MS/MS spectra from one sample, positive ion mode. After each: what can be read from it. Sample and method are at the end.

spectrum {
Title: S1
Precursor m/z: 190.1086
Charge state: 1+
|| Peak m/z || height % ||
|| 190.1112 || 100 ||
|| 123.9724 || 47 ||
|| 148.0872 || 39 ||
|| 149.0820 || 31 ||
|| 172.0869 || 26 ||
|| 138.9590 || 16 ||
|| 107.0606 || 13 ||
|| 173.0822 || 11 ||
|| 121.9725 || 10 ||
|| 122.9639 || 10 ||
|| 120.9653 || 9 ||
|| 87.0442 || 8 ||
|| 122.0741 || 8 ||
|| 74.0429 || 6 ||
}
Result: Precursor loses NH3 to 173.0822. Retention time: 10.3 min.

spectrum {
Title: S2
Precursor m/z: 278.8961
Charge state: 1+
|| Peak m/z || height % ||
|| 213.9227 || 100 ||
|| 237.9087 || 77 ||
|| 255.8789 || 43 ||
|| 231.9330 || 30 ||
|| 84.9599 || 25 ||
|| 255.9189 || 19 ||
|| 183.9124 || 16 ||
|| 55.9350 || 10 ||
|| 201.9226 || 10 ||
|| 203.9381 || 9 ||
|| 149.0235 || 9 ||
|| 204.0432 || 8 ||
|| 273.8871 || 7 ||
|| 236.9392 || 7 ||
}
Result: Reads as inorganic or metal-containing ion. (p = 0.80). Retention time: 13.3 min.

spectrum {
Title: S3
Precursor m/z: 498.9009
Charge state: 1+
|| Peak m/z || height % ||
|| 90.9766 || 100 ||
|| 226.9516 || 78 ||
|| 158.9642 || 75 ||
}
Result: Likely salt cluster ion: C7H3O10F6Na6+. (p = 0.96). Retention time: 12.8 min.

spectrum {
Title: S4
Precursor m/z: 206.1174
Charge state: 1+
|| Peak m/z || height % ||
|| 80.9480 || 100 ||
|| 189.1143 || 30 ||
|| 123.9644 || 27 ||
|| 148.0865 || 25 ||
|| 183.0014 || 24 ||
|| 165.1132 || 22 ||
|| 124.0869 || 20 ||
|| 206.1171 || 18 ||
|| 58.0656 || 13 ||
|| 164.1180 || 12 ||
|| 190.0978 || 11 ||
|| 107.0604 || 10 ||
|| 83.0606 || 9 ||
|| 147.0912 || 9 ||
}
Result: Tentative composition C12H16NO2+. This spectrum alone may not be enough to confirm it. Some main peaks are unassigned, so the spectrum may be mixed. Retention time: 12.8 min.

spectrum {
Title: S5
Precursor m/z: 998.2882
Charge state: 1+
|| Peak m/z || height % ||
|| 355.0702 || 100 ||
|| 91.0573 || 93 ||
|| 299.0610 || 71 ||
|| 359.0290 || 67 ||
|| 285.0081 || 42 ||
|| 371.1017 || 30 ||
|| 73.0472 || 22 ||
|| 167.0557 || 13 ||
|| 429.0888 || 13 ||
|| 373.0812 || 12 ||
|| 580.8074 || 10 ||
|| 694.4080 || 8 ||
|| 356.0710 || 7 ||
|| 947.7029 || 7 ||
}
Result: Reads as siloxane background ion. (p = 0.95). Retention time: 12.5 min.

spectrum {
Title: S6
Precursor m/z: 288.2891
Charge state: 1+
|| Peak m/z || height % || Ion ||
|| 288.2890 || 100 || C17H38NO2+ (precursor) ||
|| 106.0863 || 20 || C4H12NO2+ (C13H26 lost) ||
|| 111.8953 || 4 ||  ||
|| 88.8764 || 4 ||  ||
}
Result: Composition C17H38NO2+; not identified further. (p = 1.00). Retention time: 12.7 min.
Candidates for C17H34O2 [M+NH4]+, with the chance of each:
  Methyl hexadecanoate, CCCCCCCCCCCCCCCC(=O)OC 30%
  FA 17:0, CCCCCCCCCCCCCCCCC(=O)O 12%
  not listed 58%

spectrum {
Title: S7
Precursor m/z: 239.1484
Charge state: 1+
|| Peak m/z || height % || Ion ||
|| 89.0598 || 100 || C4H9O2+ (*CCOCCO) ||
|| 102.1278 || 31 ||  ||
|| 133.0858 || 13 || C6H13O3+ (*CCOCCOCCO) ||
|| 204.2306 || 6 ||  ||
|| 173.9498 || 6 ||  ||
|| 64.0843 || 5 ||  ||
}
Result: [M+H]+ of C10H22O6, probably pentaethylene glycol, OCCOCCOCCOCCOCCO. (p = 0.77). Retention time: 12.7 min.
Candidates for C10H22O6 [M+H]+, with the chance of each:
  pentaethylene glycol, OCCOCCOCCOCCOCCO 77%
  not listed 23%

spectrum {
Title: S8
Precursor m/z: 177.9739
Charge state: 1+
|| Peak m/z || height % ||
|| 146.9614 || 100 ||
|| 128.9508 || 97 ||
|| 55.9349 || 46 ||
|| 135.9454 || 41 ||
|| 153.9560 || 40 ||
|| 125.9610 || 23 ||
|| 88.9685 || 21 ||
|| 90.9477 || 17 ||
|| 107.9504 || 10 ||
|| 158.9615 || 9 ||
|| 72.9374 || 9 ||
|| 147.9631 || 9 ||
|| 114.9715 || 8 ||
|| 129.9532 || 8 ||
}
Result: Reads as inorganic or metal-containing ion. (p = 0.80). Retention time: 13.4 min.

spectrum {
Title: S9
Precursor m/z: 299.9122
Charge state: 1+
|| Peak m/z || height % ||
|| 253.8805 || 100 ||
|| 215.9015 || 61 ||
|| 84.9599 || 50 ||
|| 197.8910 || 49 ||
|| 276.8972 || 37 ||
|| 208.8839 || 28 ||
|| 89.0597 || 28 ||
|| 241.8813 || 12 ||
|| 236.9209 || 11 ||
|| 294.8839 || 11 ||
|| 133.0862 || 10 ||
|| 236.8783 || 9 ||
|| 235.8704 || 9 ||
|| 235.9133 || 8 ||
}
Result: Reads as inorganic or metal-containing ion. (p = 0.80). Retention time: 12.9 min.

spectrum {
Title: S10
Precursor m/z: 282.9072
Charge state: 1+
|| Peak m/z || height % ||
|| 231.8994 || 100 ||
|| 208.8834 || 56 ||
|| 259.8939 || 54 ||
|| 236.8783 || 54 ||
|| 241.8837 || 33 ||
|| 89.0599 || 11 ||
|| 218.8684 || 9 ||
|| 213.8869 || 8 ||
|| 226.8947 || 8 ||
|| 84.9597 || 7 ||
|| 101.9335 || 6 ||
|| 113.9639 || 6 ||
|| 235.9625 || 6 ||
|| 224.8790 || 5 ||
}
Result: Reads as inorganic or metal-containing ion. (p = 0.80). Retention time: 12.9 min.

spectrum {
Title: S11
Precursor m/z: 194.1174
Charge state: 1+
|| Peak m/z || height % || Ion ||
|| 194.1175 || 100 || C11H16NO2+ (precursor) ||
|| 135.0441 || 54 || C8H7O2+ (C3H9N lost) ||
|| 176.9720 || 15 ||  ||
|| 58.0656 || 14 || C3H8N+ (C8H8O2 lost) ||
|| 128.9508 || 9 ||  ||
|| 170.9726 || 8 ||  ||
|| 146.9614 || 7 ||  ||
|| 142.9782 || 5 ||  ||
|| 141.9706 || 5 ||  ||
|| 89.0596 || 4 ||  ||
|| 107.0490 || 3 || C7H7O+ (C4H9NO lost) ||
|| 136.0475 || 3 ||  ||
|| 149.0599 || 2 ||  ||
|| 109.9590 || 2 ||  ||
}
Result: Composition C11H16NO2+; not identified further. A better scan would help confirm this. (p = 0.97). Retention time: 13.3 min.
Candidates, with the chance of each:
  4-[2-(methylamino)propyl]benzoic acid, CNC(C)Cc1ccc(C(=O)O)cc1 as [M+H]+ 5%
  3,4-Methylenedioxy-N-methylamphetamine (MDMA), CNC(C)Cc1ccc2c(c1)OCO2 as [M+H]+ 5%
  (4-carboxyphenyl)methyl-trimethylazanium, C[N+](C)(C)Cc1ccc(C(=O)O)cc1 as [M]+ 5%
  not listed 85%

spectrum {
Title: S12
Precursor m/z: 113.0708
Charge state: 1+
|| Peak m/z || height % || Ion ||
|| 113.0710 || 100 || C5H9N2O+ (precursor) ||
|| 69.0449 || 37 || C3H5N2+ (C2H4O lost) ||
|| 72.0812 || 11 ||  ||
}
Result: Tentatively OCCn1ccnc1 (C5H8N2O, [M+H]+). (p = 0.56). Retention time: 11.5 min.
Candidates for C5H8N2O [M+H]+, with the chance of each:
  OCCn1ccnc1 56%
  not listed 44%

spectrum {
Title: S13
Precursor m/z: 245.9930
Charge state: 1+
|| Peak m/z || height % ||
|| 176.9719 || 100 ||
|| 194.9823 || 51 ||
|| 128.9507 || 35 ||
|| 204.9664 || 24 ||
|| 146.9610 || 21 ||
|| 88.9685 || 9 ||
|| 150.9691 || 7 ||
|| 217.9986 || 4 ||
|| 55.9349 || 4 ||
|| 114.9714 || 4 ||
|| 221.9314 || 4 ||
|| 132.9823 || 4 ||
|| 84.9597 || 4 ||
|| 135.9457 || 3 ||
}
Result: Reads as inorganic or metal-containing ion. (p = 0.80). Retention time: 13.1 min.

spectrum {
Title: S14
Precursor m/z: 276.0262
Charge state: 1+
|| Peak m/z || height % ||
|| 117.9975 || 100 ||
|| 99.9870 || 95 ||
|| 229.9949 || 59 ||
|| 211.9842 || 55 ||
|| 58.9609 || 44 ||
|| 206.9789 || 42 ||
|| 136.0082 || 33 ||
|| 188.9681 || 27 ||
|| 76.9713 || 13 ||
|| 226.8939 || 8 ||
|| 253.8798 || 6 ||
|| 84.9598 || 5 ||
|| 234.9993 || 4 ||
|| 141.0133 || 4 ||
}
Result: Reads as inorganic or metal-containing ion. (p = 0.80). Retention time: 13.0 min.

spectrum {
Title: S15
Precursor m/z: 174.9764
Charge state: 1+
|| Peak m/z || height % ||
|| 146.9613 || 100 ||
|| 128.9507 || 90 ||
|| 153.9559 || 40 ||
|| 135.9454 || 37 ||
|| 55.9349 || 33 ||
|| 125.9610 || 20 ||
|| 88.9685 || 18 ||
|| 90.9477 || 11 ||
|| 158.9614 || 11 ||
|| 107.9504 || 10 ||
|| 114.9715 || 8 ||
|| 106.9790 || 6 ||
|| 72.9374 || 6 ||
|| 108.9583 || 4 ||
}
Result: Reads as inorganic or metal-containing ion. (p = 0.80). Retention time: 13.5 min.

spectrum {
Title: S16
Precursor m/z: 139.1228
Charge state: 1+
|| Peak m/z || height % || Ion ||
|| 139.1228 || 100 || C8H15N2+ (precursor) ||
|| 97.0761 || 38 || C5H9N2+ (C3H6 lost) ||
|| 122.0714 || 27 ||  ||
|| 98.0713 || 26 ||  ||
|| 99.0917 || 20 || C5H11N2+ (C3H4 lost) ||
|| 98.0964 || 19 || C6H12N+ (C2H3N lost) ||
|| 121.0760 || 15 ||  ||
|| 57.0452 || 12 || C2H5N2+ (C6H10 lost) ||
|| 58.0656 || 12 || C3H8N+ (C5H7N lost) ||
|| 56.0499 || 12 || C3H6N+ (C5H9N lost) ||
|| 98.0603 || 11 ||  ||
|| 59.0608 || 8 || C2H7N2+ (C6H8 lost) ||
|| 96.0684 || 8 ||  ||
|| 82.0651 || 8 || C5H8N+ (C3H7N lost) ||
}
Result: Tentative composition C8H15N2+. This spectrum alone may not be enough to confirm it. (p = 0.83). Retention time: 12.8 min.

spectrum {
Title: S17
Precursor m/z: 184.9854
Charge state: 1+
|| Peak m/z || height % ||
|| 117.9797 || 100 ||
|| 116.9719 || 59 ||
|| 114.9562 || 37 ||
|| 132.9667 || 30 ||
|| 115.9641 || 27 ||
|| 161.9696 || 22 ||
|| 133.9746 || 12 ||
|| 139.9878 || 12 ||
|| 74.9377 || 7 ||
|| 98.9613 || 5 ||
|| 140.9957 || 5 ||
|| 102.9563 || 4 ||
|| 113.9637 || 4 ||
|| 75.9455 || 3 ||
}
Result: Reads as inorganic or metal-containing ion. (p = 0.80). Retention time: 12.8 min.

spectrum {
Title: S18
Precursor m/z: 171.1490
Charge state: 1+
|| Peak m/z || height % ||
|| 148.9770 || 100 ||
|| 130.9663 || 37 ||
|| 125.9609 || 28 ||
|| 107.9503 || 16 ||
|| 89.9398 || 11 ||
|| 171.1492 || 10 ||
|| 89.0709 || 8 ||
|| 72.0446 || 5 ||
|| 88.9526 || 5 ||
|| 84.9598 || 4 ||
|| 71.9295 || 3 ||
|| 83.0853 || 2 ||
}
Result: Tentative composition C9H19N2O+. Some main peaks are unassigned, so the spectrum may be mixed. Retention time: 14.5 min.

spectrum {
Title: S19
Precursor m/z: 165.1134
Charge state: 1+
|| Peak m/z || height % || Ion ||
|| 142.9670 || 100 ||  ||
|| 124.0869 || 96 || C6H10N3+ (C2H3N lost) ||
|| 165.1138 || 44 || C8H13N4+ (precursor) ||
|| 83.0605 || 43 || C4H7N2+ (C4H6N2 lost) ||
|| 148.0868 || 40 || C8H10N3+ (NH3 lost) ||
|| 107.0602 || 21 || C6H7N2+ (C2H6N2 lost) ||
|| 100.0243 || 15 ||  ||
|| 84.9600 || 12 ||  ||
|| 59.0609 || 11 || C2H7N2+ (C6H6N2 lost) ||
|| 141.9789 || 11 ||  ||
|| 125.0711 || 11 ||  ||
|| 118.0348 || 8 ||  ||
|| 125.0821 || 8 || C5H9N4+ (C3H4 lost) ||
|| 123.0917 || 5 || C7H11N2+ (CH2N2 lost) ||
}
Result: Composition C8H13N4+; not identified further. (p = 0.91). Retention time: 13.1 min.

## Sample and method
MS platform: Q Exactive
Method: C18 Polar column, Q Exactive, LC-MS/MS
Run type: medium control
Study: NIST 1950 Serum SRM serial dilution analyzed with Feature Based Molecular Networking
